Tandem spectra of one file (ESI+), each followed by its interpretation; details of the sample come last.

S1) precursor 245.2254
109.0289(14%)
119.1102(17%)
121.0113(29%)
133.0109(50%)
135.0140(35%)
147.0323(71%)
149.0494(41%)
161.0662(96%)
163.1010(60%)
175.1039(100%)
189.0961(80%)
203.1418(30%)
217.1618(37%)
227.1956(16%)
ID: Composition C18H29+; not identified further. A better scan would help confirm this. Much of the strong signal is not assigned to this ion. RT = 11.8 min

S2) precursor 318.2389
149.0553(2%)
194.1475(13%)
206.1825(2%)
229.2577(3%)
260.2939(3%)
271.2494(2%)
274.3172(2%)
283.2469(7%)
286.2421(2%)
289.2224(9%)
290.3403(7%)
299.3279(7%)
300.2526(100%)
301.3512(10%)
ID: Composition C18H33NNaO2+; not identified further. Another ion of the same compound would help confirm this. RT = 11.8 min

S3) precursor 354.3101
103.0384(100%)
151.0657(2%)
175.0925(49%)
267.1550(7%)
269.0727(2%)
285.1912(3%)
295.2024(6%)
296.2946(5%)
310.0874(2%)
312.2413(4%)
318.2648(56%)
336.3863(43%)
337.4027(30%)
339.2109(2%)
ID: Reads as siloxane background ion. A better scan would help confirm this. RT = 11.8 min

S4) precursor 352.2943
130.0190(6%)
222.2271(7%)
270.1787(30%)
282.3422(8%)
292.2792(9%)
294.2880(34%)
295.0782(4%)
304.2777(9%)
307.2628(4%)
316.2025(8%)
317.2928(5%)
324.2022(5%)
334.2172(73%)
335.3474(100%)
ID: Best ion formula, uncertain: C20H38N3O2+. A better scan would help confirm this. Much of the strong signal is not assigned to this ion. RT = 11.9 min

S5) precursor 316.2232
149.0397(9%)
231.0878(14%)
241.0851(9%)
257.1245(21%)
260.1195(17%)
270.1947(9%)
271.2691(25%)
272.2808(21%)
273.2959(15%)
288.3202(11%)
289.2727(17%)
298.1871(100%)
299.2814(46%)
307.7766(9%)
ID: Composition C18H31NNaO2+; not identified further. Another ion of the same compound would help confirm this. Much of the strong signal is not assigned to this ion. RT = 11.9 min

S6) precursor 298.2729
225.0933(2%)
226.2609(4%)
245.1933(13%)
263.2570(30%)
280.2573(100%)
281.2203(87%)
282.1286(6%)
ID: Best ion formula, uncertain: C18H36NO2+. Much of the strong signal is not assigned to this ion. RT = 12.0 min

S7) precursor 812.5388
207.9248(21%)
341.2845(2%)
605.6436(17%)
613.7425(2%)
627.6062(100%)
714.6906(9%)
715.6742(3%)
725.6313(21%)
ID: Best ion formula, uncertain: C44H79NO10P+. Class: Glycerophospholipids. A better scan would help confirm this. RT = 12.1 min.
Peak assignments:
m/z 627.6062 C43H79O2+ loss of CNO8P

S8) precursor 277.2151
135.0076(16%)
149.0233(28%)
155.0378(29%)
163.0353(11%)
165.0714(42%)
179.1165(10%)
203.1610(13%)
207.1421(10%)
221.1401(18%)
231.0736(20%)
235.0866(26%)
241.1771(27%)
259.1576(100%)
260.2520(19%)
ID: Composition C18H29O2+; not identified further. A better scan would help confirm this. Much of the strong signal is not assigned to this ion. RT = 12.1 min

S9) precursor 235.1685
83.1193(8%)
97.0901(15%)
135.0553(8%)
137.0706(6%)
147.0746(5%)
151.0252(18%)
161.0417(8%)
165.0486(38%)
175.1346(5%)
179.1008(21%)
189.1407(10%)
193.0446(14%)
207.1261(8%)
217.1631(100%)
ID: Composition C15H23O2+; not identified further. A better scan would help confirm this. Much of the strong signal is not assigned to this ion. RT = 12.2 min

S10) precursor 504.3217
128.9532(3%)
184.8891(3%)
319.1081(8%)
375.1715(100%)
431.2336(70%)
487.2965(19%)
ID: Best ion formula, uncertain: C29H47NO4P+. RT = 12.2 min.
Chance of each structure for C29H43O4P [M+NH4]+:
CC(C)(C)c1cc2c(c(C(C)(C)C)c1)OP(=O)(O)Oc1c(cc(C(C)(C)C)cc1C(C)(C)C)C2: 0.47
something else: 0.53
Peak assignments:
m/z 319.1081 C17H20O4P+ loss of C12H27N
m/z 375.1715 C21H28O4P+ loss of C8H19N
m/z 431.2336 C25H36O4P+ loss of C4H11N
m/z 487.2965 C29H44O4P+ loss of NH3

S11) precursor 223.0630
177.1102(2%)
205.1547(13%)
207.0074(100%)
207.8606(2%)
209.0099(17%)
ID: Reads as siloxane background ion. A better scan would help confirm this. RT = 12.2 min

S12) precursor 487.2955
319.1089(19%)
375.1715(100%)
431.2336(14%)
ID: [M+H]+ of C29H43O4P; best candidate, uncertain: CC(C)(C)c1cc2c(c(C(C)(C)C)c1)OP(=O)(O)Oc1c(cc(C(C)(C)C)cc1C(C)(C)C)C2. Class: Organic phosphoric acids and derivatives. RT = 12.2 min.
Chance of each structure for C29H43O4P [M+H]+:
CC(C)(C)c1cc2c(c(C(C)(C)C)c1)OP(=O)(O)Oc1c(cc(C(C)(C)C)cc1C(C)(C)C)C2: 0.54
CC(C)(C)c1ccc2c(C(C)(C)C)c1Cc1c(C(C)(C)C)ccc(c1C(C)(C)C)OP(=O)(O)O2: 0.04
COP1(=O)Oc2c(cc(C(C)(C)C)cc2C(C)(C)C)-c2cc(C(C)(C)C)cc(C(C)(C)C)c2O1: 0.04
CC(C)(C)c1cc2c(c(C(C)(C)C)c1)Cc1c(cc(C(C)(C)C)cc1C(C)(C)C)OP(=O)(O)O2: 0.04
something else: 0.34
Peak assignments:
m/z 319.1089 C17H20O4P+ loss of C12H24
m/z 375.1715 C21H28O4P+ loss of C8H16
m/z 431.2336 C25H36O4P+ loss of C4H8

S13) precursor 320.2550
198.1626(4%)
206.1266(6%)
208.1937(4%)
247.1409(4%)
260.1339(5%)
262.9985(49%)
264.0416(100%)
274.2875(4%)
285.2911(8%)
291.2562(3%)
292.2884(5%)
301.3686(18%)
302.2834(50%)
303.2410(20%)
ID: Best ion formula, uncertain: C18H35NNaO2+. Another ion of the same compound would help confirm this. RT = 12.4 min

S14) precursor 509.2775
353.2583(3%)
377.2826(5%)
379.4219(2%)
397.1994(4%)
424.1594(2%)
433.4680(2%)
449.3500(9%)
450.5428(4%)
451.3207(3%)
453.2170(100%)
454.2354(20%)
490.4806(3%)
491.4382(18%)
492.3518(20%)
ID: Best ion formula, uncertain: C29H43NaO4P+. Another ion of the same compound would help confirm this. RT = 12.4 min.
Peak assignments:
m/z 453.2170 C25H35NaO4P+ loss of C4H8

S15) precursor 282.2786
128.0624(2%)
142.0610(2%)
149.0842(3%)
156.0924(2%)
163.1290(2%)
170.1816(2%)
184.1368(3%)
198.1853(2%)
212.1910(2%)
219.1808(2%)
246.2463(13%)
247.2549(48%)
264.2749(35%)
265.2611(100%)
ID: Best ion formula, uncertain: C18H36NO+. A better scan would help confirm this. Much of the strong signal is not assigned to this ion. RT = 12.4 min

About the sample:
Sample origin: Homo sapiens
MS platform: LTQ Orbitrap Velos
Material: Calu-3 2B4 cells
Time: 12 hours
Treatment: MERS-CoV delta16 mutant infection
Method: lipidomics, positive mode
Project: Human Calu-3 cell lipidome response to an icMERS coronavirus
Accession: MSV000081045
